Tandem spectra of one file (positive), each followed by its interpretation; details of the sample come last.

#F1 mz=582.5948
282.2779 999 <C18H36NO+>
281.2945 324 <C18H37N2+>
299.3049 230 <C18H39N2O+>
283.2821 172
537.5356 164 <C34H69N2O2+>
226.9521 123
90.9767 109
158.9644 87
538.5370 67
107.9668 47
300.3069 37
242.9246 19
89.0594 17
243.9437 16
64.9777 16
175.9543 15
331.9417 12
165.9713 11
519.3401 11
263.9595 11
Which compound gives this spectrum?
[M+NH4]+ of C36H72N2O2; a weak lead is N-[2-(hexadecanoylamino)ethyl]octadecanamide, CCCCCCCCCCCCCCCCCC(=O)NCCNC(=O)CCCCCCCCCCCCCCC or something close to it. RT 7.2 min.
Ranked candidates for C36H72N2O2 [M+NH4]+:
- N-[2-(hexadecanoylamino)ethyl]octadecanamide, CCCCCCCCCCCCCCCCCC(=O)NCCNC(=O)CCCCCCCCCCCCCCC 0.42
- other 0.58

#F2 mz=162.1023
162.1025 999 <precursor>
122.0713 177 <C6H8N3+>
123.0790 135 <C6H9N3+•>
105.0336 127
90.9766 96
81.0449 95 <C4H5N2+>
140.0818 90
54.0344 88 <C3H4N+>
82.0526 76
136.0865 52 <C7H10N3+>
120.0556 46 <C6H6N3+>
121.0762 41 <C7H9N2+>
121.0635 32 <C6H7N3+•>
122.0838 28 <C7H10N2+•>
135.0913 24 <C8H11N2+>
121.0160 19
146.0712 16 <C8H8N3+>
98.0715 15 <C4H8N3+>
139.0259 10
95.0602 9 <C5H7N2+>
122.0963 9 <C8H12N+>
138.0660 7
146.0959 7
134.0711 7
147.0792 6
68.0499 6
138.9926 6
Which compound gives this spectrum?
C9H12N3+; most likely C9H11N3 as [M+H]+. No structure assigned. RT 7.2 min.

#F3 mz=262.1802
262.1800 999 <precursor>
58.0657 208 <C3H8N+>
57.0704 52 <C4H9+>
189.0910 49 <C12H13O2+>
59.0608 39
90.9768 39
245.1528 16 <C16H21O2+>
206.1202 16
107.9666 12
124.0865 12
204.1133 11
244.9754 11
64.9776 11
86.8738 11
122.9759 11
What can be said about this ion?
Ion formula C16H24NO2+; adduct and structure open. A better scan would help confirm this. RT 7.3 min.

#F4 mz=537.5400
282.2782 999 <C18H36NO+>
281.2948 306 <C18H37N2+>
299.3059 227 <C18H39N2O+>
283.2823 185
537.5349 49 <precursor>
300.3081 41
64.9776 35
299.0611 23
167.0551 23
254.2496 14
90.9765 14
118.8483 13
168.9277 12
431.4178 12
162.9981 11
104.0083 11
449.5424 11
350.0672 11
What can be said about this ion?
Likely N-[2-(hexadecanoylamino)ethyl]hexadecanamide, CCCCCCCCCCCCCCCC(=O)NCCNC(=O)CCCCCCCCCCCCCCC or a close isomer (C34H68N2O2, [M+H]+). Likely class: Fatty Acyls. RT 7.1 min.
Ranked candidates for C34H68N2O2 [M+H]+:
- N-[2-(hexadecanoylamino)ethyl]hexadecanamide, CCCCCCCCCCCCCCCC(=O)NCCNC(=O)CCCCCCCCCCCCCCC 0.72
- other 0.28

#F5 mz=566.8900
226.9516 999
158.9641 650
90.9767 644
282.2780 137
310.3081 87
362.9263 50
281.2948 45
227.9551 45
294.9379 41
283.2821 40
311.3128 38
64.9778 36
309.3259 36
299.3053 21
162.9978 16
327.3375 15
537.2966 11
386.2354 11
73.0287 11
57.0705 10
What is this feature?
Reads as salt cluster ion (C8O8F12Na5+). RT 7.1 min.

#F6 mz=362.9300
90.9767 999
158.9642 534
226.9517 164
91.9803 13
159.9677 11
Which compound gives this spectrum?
Reads as salt cluster ion (C2H9O10SNa6+). RT 7.3 min.

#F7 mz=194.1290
194.1300 999 <precursor>
89.0598 679
136.0867 639 <C7H10N3+>
152.1183 389 <C8H14N3+>
135.0915 363 <C8H11N2+>
152.0819 304 <C7H10N3O+>
135.1170 256
176.0821 248
59.0609 240 <C2H7N2+>
151.0979 222
135.0450 193
153.0642 184
124.0869 166 <C6H10N3+>
135.0666 164
111.0917 162 <C6H11N2+>
109.0762 151 <C6H9N2+>
153.0771 150
153.1022 145 <C8H13N2O+>
70.0654 138 <C4H8N+>
133.0860 135
135.0550 127 <C7H7N2O+>
151.0864 123 <C8H11N2O+>
153.1139 121
150.0659 120 <C7H8N3O+>
150.1029 113 <C8H12N3+>
176.1183 113 <C10H14N3+>
93.0699 101 <C7H9+>
126.0659 100 <C5H8N3O+>
Which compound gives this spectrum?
C10H16N3O+; most likely C10H15N3O as [M+H]+. No structure assigned. A better scan would help confirm this. RT 7.1 min.

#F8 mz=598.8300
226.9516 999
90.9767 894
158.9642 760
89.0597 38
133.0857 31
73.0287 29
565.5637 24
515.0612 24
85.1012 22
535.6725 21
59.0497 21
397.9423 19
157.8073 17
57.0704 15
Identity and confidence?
Reads as inorganic or metal-containing ion. RT 7.3 min.

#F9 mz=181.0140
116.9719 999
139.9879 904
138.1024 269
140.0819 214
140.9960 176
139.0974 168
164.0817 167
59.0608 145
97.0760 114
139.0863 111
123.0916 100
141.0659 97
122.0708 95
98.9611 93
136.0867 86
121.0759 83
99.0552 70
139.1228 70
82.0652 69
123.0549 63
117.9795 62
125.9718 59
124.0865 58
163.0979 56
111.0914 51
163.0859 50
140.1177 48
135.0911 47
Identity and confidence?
Reads as nickel adduct ion (NiC6H9N3+). RT 7.3 min.

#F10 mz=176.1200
176.1182 999 <precursor>
107.9668 209
134.0713 141 <C7H8N3+>
136.0868 119 <C7H10N3+>
135.0909 95 <C8H11N2+>
158.0712 91
135.0787 80 <C7H9N3+•>
159.0920 73 <C10H11N2+>
137.0946 66 <C7H11N3+•>
95.0603 65 <C5H7N2+>
82.0525 51
159.0664 43
133.0760 39 <C8H9N2+>
136.0988 36 <C8H12N2+•>
148.0868 36 <C8H10N3+>
135.0662 36
135.0546 35
90.9766 34
161.0949 29 <C9H11N3+•>
124.0870 16 <C6H10N3+>
94.0650 16 <C6H8N+>
109.0761 15 <C6H9N2+>
160.0873 15 <C9H10N3+>
149.1071 14 <C9H13N2+>
87.0440 13
94.0525 13
96.0683 12
68.0499 12 <C4H6N+>
Annotation?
Tentative composition C10H14N3+. RT 7.3 min.

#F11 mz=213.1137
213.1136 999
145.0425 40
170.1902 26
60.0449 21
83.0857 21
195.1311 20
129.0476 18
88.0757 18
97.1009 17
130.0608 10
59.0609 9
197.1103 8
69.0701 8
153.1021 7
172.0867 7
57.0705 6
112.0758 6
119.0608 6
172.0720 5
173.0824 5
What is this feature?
Tentative composition C12H13N4+. Another ion of the same compound would help confirm this. RT 7.1 min.

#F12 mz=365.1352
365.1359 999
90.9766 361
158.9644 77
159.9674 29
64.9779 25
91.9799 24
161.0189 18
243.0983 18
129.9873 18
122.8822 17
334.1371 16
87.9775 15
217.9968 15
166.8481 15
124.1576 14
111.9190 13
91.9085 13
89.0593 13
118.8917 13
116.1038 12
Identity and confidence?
Ion formula C20H22NaO5+; adduct and structure open. Another ion of the same compound would help confirm this. RT 7.1 min.

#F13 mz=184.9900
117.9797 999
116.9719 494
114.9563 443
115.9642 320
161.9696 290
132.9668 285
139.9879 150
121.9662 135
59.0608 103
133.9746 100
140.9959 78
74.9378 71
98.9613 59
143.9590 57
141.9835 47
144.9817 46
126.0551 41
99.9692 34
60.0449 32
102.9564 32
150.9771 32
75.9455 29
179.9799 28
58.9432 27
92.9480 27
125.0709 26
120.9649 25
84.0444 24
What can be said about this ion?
Reads as inorganic or metal-containing ion. RT 7.1 min.

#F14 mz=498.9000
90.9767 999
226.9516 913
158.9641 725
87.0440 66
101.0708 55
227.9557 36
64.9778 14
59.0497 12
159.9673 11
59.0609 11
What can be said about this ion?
Reads as salt cluster ion (C7H3O10F6Na6+). RT 7.1 min.

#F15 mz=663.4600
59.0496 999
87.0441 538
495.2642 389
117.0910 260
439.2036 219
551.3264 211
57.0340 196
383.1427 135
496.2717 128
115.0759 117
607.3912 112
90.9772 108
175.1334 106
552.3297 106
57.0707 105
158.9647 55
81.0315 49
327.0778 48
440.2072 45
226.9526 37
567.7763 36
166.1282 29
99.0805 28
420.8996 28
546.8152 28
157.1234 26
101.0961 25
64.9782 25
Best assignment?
Fragments with one fitting formula: 115.0759 C6H11O2+, 87.0441 C4H7O2+, 59.0496 C3H7O+, 57.0707 C4H9+, 57.0340 C3H5O+. Formula: undetermined. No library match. RT 7.1 min.

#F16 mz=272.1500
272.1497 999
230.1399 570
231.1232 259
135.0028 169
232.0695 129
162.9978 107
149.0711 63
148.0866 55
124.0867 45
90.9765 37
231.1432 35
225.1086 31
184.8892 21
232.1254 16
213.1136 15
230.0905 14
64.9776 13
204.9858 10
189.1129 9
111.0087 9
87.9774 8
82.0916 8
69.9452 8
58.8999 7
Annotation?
Precursor loses C2H2O to 230.1399. Fragments with one fitting formula: 148.0866 C8H10N3+, 124.0867 C6H10N3+. Tentative formulas, best first: C13H22NO5+ (34% of fragment height). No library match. RT 7.2 min.

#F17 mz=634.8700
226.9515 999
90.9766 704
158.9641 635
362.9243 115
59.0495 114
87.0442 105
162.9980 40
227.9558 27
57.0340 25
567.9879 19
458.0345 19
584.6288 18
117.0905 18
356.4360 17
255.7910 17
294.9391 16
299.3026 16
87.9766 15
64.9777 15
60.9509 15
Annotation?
Reads as inorganic or metal-containing ion. RT 7.2 min.

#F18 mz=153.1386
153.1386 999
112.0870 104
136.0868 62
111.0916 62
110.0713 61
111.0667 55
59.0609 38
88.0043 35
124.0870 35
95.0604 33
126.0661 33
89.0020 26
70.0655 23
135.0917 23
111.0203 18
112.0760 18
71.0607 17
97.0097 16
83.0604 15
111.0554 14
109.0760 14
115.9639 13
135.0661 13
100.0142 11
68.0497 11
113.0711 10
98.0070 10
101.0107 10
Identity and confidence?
Ion formula C9H17N2+; adduct and structure open. A better scan would help confirm this. RT 7.3 min.

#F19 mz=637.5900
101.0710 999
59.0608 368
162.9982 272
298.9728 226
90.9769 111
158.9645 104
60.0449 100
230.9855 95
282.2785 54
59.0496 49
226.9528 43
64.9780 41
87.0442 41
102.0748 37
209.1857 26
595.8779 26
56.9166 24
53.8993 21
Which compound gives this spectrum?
Fragments with one fitting formula: 101.0710 C4H9N2O+, 60.0449 C2H6NO+, 59.0608 C2H7N2+. Tentative formulas, best first: C39H77N2O4+ (45% of fragment height). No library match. RT 7.4 min.

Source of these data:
Source: Homo sapiens
Instrument: Q Exactive
Method: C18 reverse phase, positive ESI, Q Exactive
Run type: standard
Extract: ethanol-water (9:1)
